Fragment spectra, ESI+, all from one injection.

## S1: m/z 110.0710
110.071   1000 "C5H8N3+ (precursor)"
87.004   134
69.045   133 "C3H5N2+"
68.049   76 "C4H6N+"
83.060   41 "C4H7N2+"
93.045   34 "C5H5N2+"
77.999   26
82.065   20
96.009   10
Interpretation: The ion is C5H8N3+. (p = 1.00). RT = 4.0 min

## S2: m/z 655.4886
655.489   1000 "C39H68NaO6+ (precursor)"
59.049   160 "C3H7O+"
317.208   157 "C18H30NaO3+"
375.250   112 "C21H36NaO4+"
319.223   71 "C18H32NaO3+"
95.085   67 "C7H11+"
81.070   63 "C6H9+"
67.054   62 "C5H7+"
69.070   60 "C5H9+"
57.034   50 "C3H5O+"
55.054   47 "C4H7+"
83.085   39 "C6H11+"
373.235   36
93.070   32 "C7H9+"
Interpretation: Best ion formula, uncertain: C39H68NaO6+. RT = 3.9 min

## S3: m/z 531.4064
105.000   1000 "C3H5O2S+"
57.070   304 "C4H9+"
73.028   226 "C3H5O2+"
71.085   204 "C5H11+"
77.005   118 "C2H5OS+"
85.101   115 "C6H13+"
345.208   94 "C18H33O4S+"
97.101   72 "C7H13+"
55.018   64 "C3H3O+"
111.117   60 "C8H15+"
58.995   55 "C2H3S+"
69.070   54 "C5H9+"
273.188   36
123.011   35
Interpretation: [M+H]+ of C30H58O5S; probably CCCCCCCCCCCCOC(=O)CCSCCC(=O)OCCCCCCC(O)CCCCC or a near isomer. (p = 0.87). RT = 3.7 min.
Chance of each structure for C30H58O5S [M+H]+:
- Didodecyl 3,3'-sulphinylbispropionate, CCCCCCCCCCCCOC(=O)CC[S+]([O-])CCC(=O)OCCCCCCCCCCCC, p=0.30
- CCCCCCCCCCCCOC(=O)CCSCCC(=O)OCCCCCCC(O)CCCCC, p=0.05
- CCCCCCCCCCCCOC(=O)CCSCC(O)C(=O)OCCCCCCCCCCCC, p=0.04
- CC(C)CCCCCCCCCOC(=O)CC[S+]([O-])CCC(=O)OCCCCCCCCCC(C)C (in silico), p=0.03
- CCCCCCCCCCCCOC(=O)CCSCCC(=O)OCCCCCCCCCCCCO (in silico), p=0.03
- something else, p=0.55

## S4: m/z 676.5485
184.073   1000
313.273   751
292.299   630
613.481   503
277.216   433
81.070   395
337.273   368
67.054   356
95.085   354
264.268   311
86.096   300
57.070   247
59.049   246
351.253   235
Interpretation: Small ions: 95.085 C7H11+, 86.096 C5H12N+, 81.070 C6H9+, 67.054 C5H7+, 59.049 C3H7O+, 57.070 C4H9+. RT = 3.7 min

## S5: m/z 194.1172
194.117   1000 "C11H16NO2+ (precursor)"
135.044   853 "C8H7O2+"
58.065   214 "C3H8N+"
136.087   160
107.049   142 "C7H7O+"
111.091   122
112.087   120
153.113   119
151.097   110
110.071   91
120.081   87 "C8H10N+"
177.113   85
109.076   64
83.060   53
Interpretation: C11H16NO2+; most likely C11H15NO2 as [M+H]+. No structure assigned. (p = 0.75). RT = 4.0 min

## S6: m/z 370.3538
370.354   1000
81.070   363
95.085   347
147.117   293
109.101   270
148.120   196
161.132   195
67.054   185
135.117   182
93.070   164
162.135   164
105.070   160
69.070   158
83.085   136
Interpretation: The ion is C27H45+. The selected precursor is its M+1 isotope peak. (p = 0.98). RT = 3.7 min

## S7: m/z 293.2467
81.070   1000 "C6H9+"
67.054   907 "C5H7+"
95.085   826 "C7H11+"
109.101   395 "C8H13+"
293.247   365 "C19H33O2+ (precursor)"
123.117   205 "C9H15+"
79.054   140 "C6H7+"
93.070   135 "C7H9+"
107.085   115 "C8H11+"
69.070   112 "C5H9+"
55.054   107 "C4H7+"
243.211   94 "C18H27+"
137.132   91 "C10H17+"
261.221   90 "C18H29O+"
Interpretation: Tentatively the lipid FA 18:3 methyl ester (C19H32O2, [M+H]+). (p = 0.59). RT = 3.9 min

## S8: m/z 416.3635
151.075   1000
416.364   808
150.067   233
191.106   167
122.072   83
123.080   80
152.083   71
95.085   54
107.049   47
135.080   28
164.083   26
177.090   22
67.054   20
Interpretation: Small ions: 123.080 C8H11O+, 95.085 C7H11+. RT = 3.8 min

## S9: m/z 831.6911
184.073   1000 "C5H15NO4P+"
86.096   304 "C5H12N+"
125.000   227 "C2H6O4P+"
60.081   58 "C3H10N+"
98.984   38
71.073   34
104.107   32
185.076   22
Interpretation: Best ion formula, uncertain: C47H96N2O7P+. This ion alone may not settle the call. (p = 0.86). RT = 3.8 min

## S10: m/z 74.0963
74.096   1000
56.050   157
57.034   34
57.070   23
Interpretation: Best ion formula, uncertain: C4H12N+. RT = 3.9 min

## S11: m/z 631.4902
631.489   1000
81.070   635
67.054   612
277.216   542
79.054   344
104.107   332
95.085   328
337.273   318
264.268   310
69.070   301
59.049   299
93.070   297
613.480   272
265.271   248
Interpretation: Neutral losses: H2O to 613.480. Small ions: 104.107 C5H14NO+, 95.085 C7H11+, 93.070 C7H9+, 81.070 C6H9+, 79.054 C6H7+, 69.070 C5H9+, 67.054 C5H7+, 59.049 C3H7O+. RT = 3.7 min

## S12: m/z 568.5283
278.284   1000 "C19H36N+"
60.045   828 "C2H6NO+"
264.268   637 "C18H34N+"
82.065   357 "C5H8N+"
328.321   335 "C20H42NO2+"
284.294   247 "C18H38NO+"
56.050   215 "C3H6N+"
532.508   196 "C35H66NO2+"
310.310   182 "C20H40NO+"
550.515   176
55.054   161 "C4H7+"
266.284   159 "C18H36N+"
81.070   158 "C6H9+"
95.085   156 "C7H11+"
Interpretation: Likely the lipid Cer 35:1;O3 (C35H69NO4, [M+H]+). (p = 0.87). RT = 3.9 min

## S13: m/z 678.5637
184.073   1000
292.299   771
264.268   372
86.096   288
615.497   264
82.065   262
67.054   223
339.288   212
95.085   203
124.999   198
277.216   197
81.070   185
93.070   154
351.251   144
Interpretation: Small ions: 95.085 C7H11+, 93.070 C7H9+, 86.096 C5H12N+, 82.065 C5H8N+, 81.070 C6H9+, 67.054 C5H7+. RT = 3.8 min

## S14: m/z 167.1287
121.084   1000
167.129   919 "C8H15N4+ (precursor)"
109.076   861 "C6H9N2+"
150.102   859 "C8H12N3+"
125.082   547 "C5H9N4+"
59.061   408 "C2H7N2+"
110.084   313
82.065   311 "C5H8N+"
124.087   286 "C6H10N3+"
85.076   276 "C4H9N2+"
56.050   269 "C3H6N+"
111.091   261 "C6H11N2+"
68.049   252 "C4H6N+"
70.065   241 "C4H8N+"
Interpretation: The ion is C8H15N4+. (p = 0.98). RT = 3.8 min

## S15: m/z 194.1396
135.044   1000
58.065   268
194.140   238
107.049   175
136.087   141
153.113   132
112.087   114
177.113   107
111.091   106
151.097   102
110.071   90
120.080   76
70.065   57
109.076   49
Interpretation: Best ion formula, uncertain: C9H16N5+. RT = 3.9 min

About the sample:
Organism: Mus musculus
MS platform: Q Exactive
Method: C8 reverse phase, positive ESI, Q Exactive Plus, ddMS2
Stomach position: right
Time: 89 days
Health: Chagas disease (infected)
Material: stomach tissue
Study: Mice GIMap Stomach Positive
MassIVE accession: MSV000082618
